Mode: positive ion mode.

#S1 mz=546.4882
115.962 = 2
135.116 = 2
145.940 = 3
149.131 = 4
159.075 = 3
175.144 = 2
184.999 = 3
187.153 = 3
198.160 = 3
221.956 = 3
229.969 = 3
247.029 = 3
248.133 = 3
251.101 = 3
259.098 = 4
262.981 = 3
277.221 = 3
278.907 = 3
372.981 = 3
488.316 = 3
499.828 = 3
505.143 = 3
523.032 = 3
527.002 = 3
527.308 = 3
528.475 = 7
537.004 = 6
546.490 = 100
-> Tentative composition C35H64NO3+. Retention time: 9.3 min.

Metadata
Instrument: maXis 4G
This injection: run type: blank
Study: Nobel twin study blood plasma
